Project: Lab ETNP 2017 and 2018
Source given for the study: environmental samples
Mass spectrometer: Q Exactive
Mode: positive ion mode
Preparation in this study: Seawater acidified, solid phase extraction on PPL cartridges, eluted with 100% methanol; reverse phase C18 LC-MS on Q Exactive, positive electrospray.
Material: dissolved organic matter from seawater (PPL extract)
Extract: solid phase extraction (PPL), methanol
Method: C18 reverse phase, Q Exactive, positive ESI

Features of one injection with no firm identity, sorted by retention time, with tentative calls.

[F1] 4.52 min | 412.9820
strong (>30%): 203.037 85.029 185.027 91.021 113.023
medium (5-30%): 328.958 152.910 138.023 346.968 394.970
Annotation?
Likely metal adduct ion. (p = 0.55)

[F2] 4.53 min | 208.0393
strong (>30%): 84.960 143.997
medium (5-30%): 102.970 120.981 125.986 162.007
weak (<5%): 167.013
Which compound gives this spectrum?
Reads as calcium adduct ion (CaC7H10N3O2+). (p = 0.80)

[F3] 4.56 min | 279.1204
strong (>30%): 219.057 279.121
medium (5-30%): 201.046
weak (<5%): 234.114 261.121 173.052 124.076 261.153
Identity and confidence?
Best ion formula, uncertain: C13H20NaO5+. Another ion of the same compound would help confirm this.

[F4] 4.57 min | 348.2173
strong (>30%): 348.217 [C20H30NO4+ (precursor)]
medium (5-30%): 316.191 [C19H26NO3+ (CH4O lost)] 307.127
weak (<5%): 330.207 [C20H28NO3+ (H2O lost)] 307.163 330.172 330.136 319.226 124.112 [C8H14N+] 109.065 [C7H9O+]
Identity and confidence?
Likely formula C20H29NO4 ([M+H]+, ion C20H30NO4+). (p = 0.82)

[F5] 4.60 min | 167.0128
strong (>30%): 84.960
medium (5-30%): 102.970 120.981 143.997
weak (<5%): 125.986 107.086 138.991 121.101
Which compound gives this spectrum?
Likely inorganic or metal-containing ion. (p = 0.80)

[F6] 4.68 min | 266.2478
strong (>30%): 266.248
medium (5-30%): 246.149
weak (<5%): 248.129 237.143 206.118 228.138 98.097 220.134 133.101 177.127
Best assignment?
By mass alone: 98.097 C6H12N+.

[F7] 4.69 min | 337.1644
strong (>30%): 319.160 301.144 [C18H21O4+ (2 H2O lost)] 273.149 [C17H21O3+ (CH2O2 + H2O lost)] 171.117 [C13H15+] 277.145 255.138 [C17H19O2+ (CH6O4 lost)] 231.138 [C15H19O2+] 320.150 259.133 [C16H19O3+ (C2H6O3 lost)] 213.127 [C15H17O+]
Annotation?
Likely formula C18H24O6 ([M+H]+, ion C18H25O6+). (p = 0.91)

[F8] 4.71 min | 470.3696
strong (>30%): 453.343 [C24H45N4O4+ (NH3 lost)]
medium (5-30%): 435.333 [C24H43N4O3+ (H2O + NH3 lost)] 209.165 [C12H21N2O+] 210.149 [C12H20NO2+] 100.112 [C6H14N+] 336.228 226.191 [C12H24N3O+]
weak (<5%): 182.154 [C11H20NO+] 326.280
What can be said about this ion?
Tentatively O=C1CCCCC(=O)NCCCCCCNC(=O)CCCCC(=O)NCCCCCCN1 (C24H44N4O4, [M+NH4]+). Likely class: Lactams. (p = 0.68).
Possible structures for C24H44N4O4 [M+NH4]+ (probability): O=C1CCCCC(=O)NCCCCCCNC(=O)CCCCC(=O)NCCCCCCN1: 0.68; other: 0.32
